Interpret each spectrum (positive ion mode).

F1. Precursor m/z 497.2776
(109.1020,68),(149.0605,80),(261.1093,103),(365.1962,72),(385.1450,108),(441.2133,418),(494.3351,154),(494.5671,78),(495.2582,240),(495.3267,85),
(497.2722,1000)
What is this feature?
Neutral losses: C4H8 to 441.2133. Low-mass fragments fit 109.1020 C8H13+. Retention time: 8.1 min.

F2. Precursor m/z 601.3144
(179.0685,137),(259.0342,164),(315.0980,389),(316.1012,58),(443.1834,38) [C19H33NaO8P+],(471.1777,118) [C20H33NaO9P+],(499.2460,115),(500.2516,32),(501.2593,50),(527.2400,178) [C24H41NaO9P+ loss of C4H10O],
(528.2435,50),(545.2509,174) [C24H43NaO10P+ loss of C4H8],(546.2557,48),(601.3142,1000) [C28H51NaO10P+ (precursor)]
Best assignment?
Likely formula C28H51O10P ([M+Na]+, ion C28H51NaO10P+). This scan alone may not settle the call. Retention time: 8.2 min.

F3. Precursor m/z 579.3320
(152.9951,69) [C3H6O5P+],(162.9794,81) [C4H4O5P+],(180.9899,482) [C4H6O6P+],(199.0009,88),(216.9899,71) [C7H6O6P+],(219.0045,94) [C7H8O6P+],(235.0004,363),(237.0529,82),(244.9847,203) [C8H6O7P+],(262.9954,1000),
(263.9998,90),(319.0591,143),(375.1219,50),(449.1933,76) [C20H34O9P+]
Annotation?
Likely formula C28H51O10P ([M+H]+, ion C28H52O10P+). This scan alone may not settle the call. Retention time: 8.2 min.
Chance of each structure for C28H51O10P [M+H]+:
  13% CCCCOC(=O)CC(C(=O)OCCCC)P(=O)(OCCCC)C(CC(=O)OCCCC)C(=O)OCCCC (in silico)
  87% other

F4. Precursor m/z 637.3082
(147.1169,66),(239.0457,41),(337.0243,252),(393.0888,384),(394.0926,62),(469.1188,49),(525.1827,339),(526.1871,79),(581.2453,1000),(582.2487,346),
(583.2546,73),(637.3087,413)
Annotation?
Neutral losses: C4H8 to 581.2453. Formula candidates: C29H49O15+ (score 0.43, explains 92%); C27H50NaO15+ (score 0.09, explains 98%). Retention time: 8.2 min.

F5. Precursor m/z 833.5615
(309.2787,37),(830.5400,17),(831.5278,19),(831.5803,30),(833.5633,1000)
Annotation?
Best ion formula, uncertain: C42H82NaO14+. This ion alone may not settle the call. Retention time: 8.4 min.

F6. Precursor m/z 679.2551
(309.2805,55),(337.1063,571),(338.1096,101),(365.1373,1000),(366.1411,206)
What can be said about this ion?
Formula candidates: C40H39O10+ (score 0.17, explains 80%). Retention time: 8.4 min.

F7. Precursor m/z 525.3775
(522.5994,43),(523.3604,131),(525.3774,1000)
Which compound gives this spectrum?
Best ion formula, uncertain: C28H54NaO7+. This scan alone may not settle the call. Retention time: 8.5 min.

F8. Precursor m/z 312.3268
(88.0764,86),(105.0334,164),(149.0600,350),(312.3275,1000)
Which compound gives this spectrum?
Composition C20H42NO+; not identified further. This scan alone may not settle the call. Retention time: 8.9 min.

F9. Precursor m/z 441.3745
(107.0872,21) [C8H11+],(123.1162,23) [C9H15+],(135.1176,43) [C10H15+],(149.0964,41) [C10H13O+],(177.1625,23) [C13H21+],(189.1649,28) [C14H21+],(191.1779,26) [C14H23+],(233.1911,22) [C16H25O+],(235.1689,38) [C15H23O2+],(287.2375,89) [C20H31O+],
(423.3625,27) [C30H47O+ loss of H2O],(438.3466,100),(439.3499,37),(441.3749,1000) [C30H49O2+ (precursor)]
What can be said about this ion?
Best ion formula, uncertain: C30H49O2+. This scan alone may not settle the call. Retention time: 8.9 min.

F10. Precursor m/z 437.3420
(119.0844,42) [C9H11+],(123.1169,43) [C9H15+],(133.1031,30) [C10H13+],(135.1154,48) [C10H15+],(137.1314,40) [C10H17+],(149.0991,79),(175.1490,34) [C13H19+],(177.1639,39) [C13H21+],(189.1641,40) [C14H21+],(233.1926,42) [C16H25O+],
(235.1665,101),(287.2368,99) [C20H31O+],(423.3646,32),(437.3439,1000) [C30H45O2+ (precursor)]
Best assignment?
Best ion formula, uncertain: C30H45O2+. Retention time: 8.9 min.

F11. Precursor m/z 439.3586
(95.0851,38) [C7H11+],(123.1159,36) [C9H15+],(135.1171,30) [C10H15+],(137.1320,30) [C10H17+],(149.0936,44),(149.1345,38) [C11H17+],(175.1495,50) [C13H19+],(219.1375,32) [C14H19O2+],(233.1593,45),(233.1875,34),
(261.1873,37) [C17H25O2+],(287.2365,31) [C20H31O+],(421.3416,44),(439.3584,1000) [C30H47O2+ (precursor)]
Identity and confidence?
Likely formula C30H46O2 ([M+H]+, ion C30H47O2+). Retention time: 9.1 min.
Chance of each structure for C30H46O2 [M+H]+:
  12% Olean-12-ene-3,11-dione, CC1(C)CCC2(C)CCC3(C)C(=CC(=O)C4C5(C)CCC(=O)C(C)(C)C5CCC43C)C2C1
  3% CC(C)C1CCC2(C)CCC3(C)C(=CCC4C5(C)CCC(=O)C(C)(C=O)C5CCC43C)C12
  3% CC1CCC2(C)CCC3(C)C(=CC(=O)C4C5(C)CCC(=O)C(C)(C)C5CCC43C)C2C1C
  82% other

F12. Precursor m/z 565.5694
(281.2964,127) [C18H37N2+],(282.2797,908) [C18H36NO+],(283.2830,125),(284.2870,46),(299.3047,207) [C18H39N2O+],(309.3310,175),(310.3108,1000) [C20H40NO+],(311.3157,191),(327.3382,149) [C20H43N2O+],(328.3431,78),
(563.3693,58)
What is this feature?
Likely N-[2-(hexadecanoylamino)ethyl]octadecanamide, CCCCCCCCCCCCCCCCCC(=O)NCCNC(=O)CCCCCCCCCCCCCCC or a close isomer (C36H72N2O2, [M+H]+). Class: Fatty Acyls. Retention time: 9.1 min.
Chance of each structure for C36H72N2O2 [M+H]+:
  73% N-[2-(hexadecanoylamino)ethyl]octadecanamide, CCCCCCCCCCCCCCCCCC(=O)NCCNC(=O)CCCCCCCCCCCCCCC
  27% other

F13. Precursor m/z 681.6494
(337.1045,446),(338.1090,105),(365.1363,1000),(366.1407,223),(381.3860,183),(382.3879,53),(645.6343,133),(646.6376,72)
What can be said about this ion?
Best ion formula, uncertain: C42H85N2O4+. Retention time: 9.1 min.

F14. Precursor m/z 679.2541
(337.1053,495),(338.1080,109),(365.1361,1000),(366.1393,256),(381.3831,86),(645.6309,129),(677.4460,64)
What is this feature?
Formula candidates: C40H39O10+ (score 0.33, explains 67%). Retention time: 9.1 min.

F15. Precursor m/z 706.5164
(87.0444,374) [C4H7O2+],(99.0809,303) [C6H11O+],(108.0856,573),(115.0752,341) [C6H11O2+],(117.0909,805) [C6H13O2+],(137.1065,337),(157.1227,485) [C9H17O2+],(166.1279,200),(175.1329,710) [C9H19O3+],(233.1742,232),
(365.1371,1000),(366.1428,193),(367.2672,128) [C25H35O2+],(703.5410,92)
Identity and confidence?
Best ion formula, uncertain: C41H73NO6P+. This ion alone may not settle the call. Retention time: 9.2 min.

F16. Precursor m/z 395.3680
(105.0705,276) [C8H9+],(107.0861,216) [C8H11+],(109.0997,222) [C8H13+],(119.0849,213) [C9H11+],(131.0851,191) [C10H11+],(133.1000,391) [C10H13+],(145.1013,1000) [C11H13+],(147.1166,455) [C11H15+],(157.1018,185) [C12H13+],(159.1163,804) [C12H15+],
(173.1327,199) [C13H17+],(199.1476,234) [C15H19+],(213.1635,201) [C16H21+],(395.3678,809) [C29H47+ (precursor)]
What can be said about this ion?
Best ion formula, uncertain: C29H47+. Class: Steroids and steroid derivatives. Retention time: 9.2 min.
Chance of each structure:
  19% Ikshusterol, CCC(CCC(C)C1CCC2C3C(O)C=C4CC(O)CCC4(C)C3CCC12C)C(C)C as [M+H-2H2O]+
  4% Stigmast-4-ene-3,6-diol, CCC(CCC(C)C1CCC2C3CC(O)C4=CC(O)CCC4(C)C3CCC12C)C(C)C as [M+H-2H2O]+
  4% CCC(CCC(C)C1CCC2C3C=CC4=CC=CCC4(C)C3CCC12C)C(C)C as [M+H]+
  73% other

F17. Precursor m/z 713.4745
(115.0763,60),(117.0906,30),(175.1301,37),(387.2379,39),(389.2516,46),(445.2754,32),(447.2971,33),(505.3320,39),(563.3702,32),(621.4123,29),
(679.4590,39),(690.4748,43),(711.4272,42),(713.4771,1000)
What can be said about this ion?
No annotation. Retention time: 9.3 min.

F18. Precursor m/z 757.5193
(117.0905,15) [C6H13O2+],(157.1036,9),(175.1329,8) [C9H19O3+],(186.1253,10) [C11H17NNa+],(313.1983,9),(331.2073,7),(389.2499,13),(447.2915,19),(505.3363,17),(563.3751,14),
(621.4157,15),(679.4636,12),(737.5052,7),(757.5186,1000) [C42H75N2NaO6P+ (precursor)]
What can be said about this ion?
Best ion formula, uncertain: C42H75N2NaO6P+. This ion alone may not settle the call. Retention time: 9.4 min.

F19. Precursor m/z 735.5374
(59.0523,135),(87.0440,314) [C4H7O2+],(99.0807,267) [C6H11O+],(101.0986,151),(108.0864,808),(115.0749,389) [C6H11O2+],(117.0909,1000) [C6H13O2+],(137.1061,335) [C8H13N2+],(157.1206,554),(166.1260,178),
(175.1329,973) [C9H19O3+],(233.1724,453),(291.2171,186),(309.2301,135)
Best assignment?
Best ion formula, uncertain: C42H76N2O6P+. This scan alone may not settle the call. Retention time: 9.4 min.

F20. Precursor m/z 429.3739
(81.0702,63) [C6H9+],(93.0693,52) [C7H9+],(109.1025,79) [C8H13+],(145.1032,74) [C11H13+],(159.1160,51) [C12H15+],(173.1316,78) [C13H17+],(175.1109,135) [C12H15O+],(253.1949,55),(271.2040,49) [C19H27O+],(393.3474,64),
(394.3638,45),(411.3671,241) [C29H47O+ loss of H2O],(412.3675,79),(429.3744,1000) [C29H49O2+ (precursor)]
Which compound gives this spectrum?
Likely formula C29H48O2 ([M+H]+, ion C29H49O2+). Retention time: 9.4 min.
Chance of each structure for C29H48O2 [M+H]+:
  30% CCC(CCC(C)C1CCC2C3C(=O)C=C4CC(O)CCC4(C)C3CCC12C)C(C)C
  15% Stigmastane-3,6-dione, CCC(CCC(C)C1CCC2C3CC(=O)C4CC(=O)CCC4(C)C3CCC12C)C(C)C
  9% CCC(CCC(C)C1CCC2C3C(C=O)=C4CC(O)CCC4(C)C3CCC12C)C(C)C
  46% other

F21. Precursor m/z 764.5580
(87.0438,381) [C4H7O2+],(99.0815,359) [C6H11O+],(101.0963,142) [C6H13O+],(108.0856,1000),(115.0753,418) [C6H11O2+],(117.0915,801) [C6H13O2+],(137.1054,597),(157.1228,537) [C9H17O2+],(166.1281,260),(175.1334,935) [C9H19O3+],
(233.1737,455) [C12H25O4+],(291.2137,112),(367.2702,156),(425.3146,213)
Which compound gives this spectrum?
Best ion formula, uncertain: C44H79NO7P+. This scan alone may not settle the call. Retention time: 9.6 min.

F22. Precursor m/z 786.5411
(117.0908,15) [C6H13O2+],(157.1023,7) [C12H13+],(157.1223,8) [C9H17O2+],(175.1319,9) [C9H19O3+],(186.1222,10),(215.1442,8) [C15H19O+],(313.1986,7),(389.2509,14),(447.2927,20),(505.3336,18),
(563.3792,18),(621.4189,12),(679.4598,12),(786.5404,1000) [C44H78NNaO7P+ (precursor)]
What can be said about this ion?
Likely the lipid PC O-36:6 (C44H78NO7P, [M+Na]+). This ion alone may not settle the call. Retention time: 9.6 min.

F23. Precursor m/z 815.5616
(117.0912,11) [C6H13O2+],(157.1213,8) [C9H17O2+],(175.1304,10),(186.1242,14),(389.2519,17),(447.2925,23),(505.3380,26) [C28H51NaO4P+],(563.3772,27),(621.4211,23),(679.4672,21),
(680.4652,9),(737.5031,14),(795.5482,9),(815.5605,1000) [C46H81NaO8P+ (precursor)]
What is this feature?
Best ion formula, uncertain: C46H81NaO8P+. This ion alone may not settle the call. Retention time: 9.8 min.

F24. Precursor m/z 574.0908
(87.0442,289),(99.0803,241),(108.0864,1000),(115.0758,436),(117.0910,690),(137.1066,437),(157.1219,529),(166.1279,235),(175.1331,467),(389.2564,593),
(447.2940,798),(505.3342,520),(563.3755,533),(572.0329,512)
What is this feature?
Low-mass fragments fit 87.0442 C4H7O2+. Retention time: 10.2 min.

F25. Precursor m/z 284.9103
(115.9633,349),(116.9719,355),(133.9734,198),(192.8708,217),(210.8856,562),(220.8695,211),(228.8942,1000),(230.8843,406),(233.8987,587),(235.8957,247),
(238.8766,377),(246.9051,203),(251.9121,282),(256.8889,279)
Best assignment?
Likely inorganic or metal-containing ion. Retention time: 10.4 min.

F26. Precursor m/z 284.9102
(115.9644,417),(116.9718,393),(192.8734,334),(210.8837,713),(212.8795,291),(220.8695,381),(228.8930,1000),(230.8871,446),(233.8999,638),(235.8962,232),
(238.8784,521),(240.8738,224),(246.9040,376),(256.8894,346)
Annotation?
Likely inorganic or metal-containing ion. Retention time: 10.9 min.

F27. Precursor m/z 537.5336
(281.2958,161) [C18H37N2+],(282.2789,1000) [C18H36NO+],(283.2811,219),(299.3036,238) [C18H39N2O+],(309.8183,75),(318.7931,125),(336.8008,198),(354.8124,91),(363.7914,103),(381.7997,222),
(426.7974,272),(471.8000,75),(489.8053,88),(535.3280,129)
Which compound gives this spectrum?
[M+H]+ of C34H68N2O2; a weak lead is N-[2-(hexadecanoylamino)ethyl]hexadecanamide, CCCCCCCCCCCCCCCC(=O)NCCNC(=O)CCCCCCCCCCCCCCC or something close to it. Class: Fatty Acyls. Retention time: 11.3 min.
Chance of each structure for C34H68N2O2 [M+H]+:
  65% N-[2-(hexadecanoylamino)ethyl]hexadecanamide, CCCCCCCCCCCCCCCC(=O)NCCNC(=O)CCCCCCCCCCCCCCC
  35% other

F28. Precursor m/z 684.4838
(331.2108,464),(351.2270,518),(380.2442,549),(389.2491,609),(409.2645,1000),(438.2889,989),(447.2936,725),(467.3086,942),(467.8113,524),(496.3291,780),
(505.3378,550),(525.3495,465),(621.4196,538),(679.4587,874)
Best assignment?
Formula candidates: C41H66NO7+ (score 0.13, explains 76%). Retention time: 11.4 min.

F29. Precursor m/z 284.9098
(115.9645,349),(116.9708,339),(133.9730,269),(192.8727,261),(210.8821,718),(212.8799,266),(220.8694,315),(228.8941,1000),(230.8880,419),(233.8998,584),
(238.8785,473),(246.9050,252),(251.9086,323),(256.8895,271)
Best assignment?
Likely inorganic or metal-containing ion. Retention time: 11.4 min.

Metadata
Species: Homo sapiens
Acquired on: maXis
Preparation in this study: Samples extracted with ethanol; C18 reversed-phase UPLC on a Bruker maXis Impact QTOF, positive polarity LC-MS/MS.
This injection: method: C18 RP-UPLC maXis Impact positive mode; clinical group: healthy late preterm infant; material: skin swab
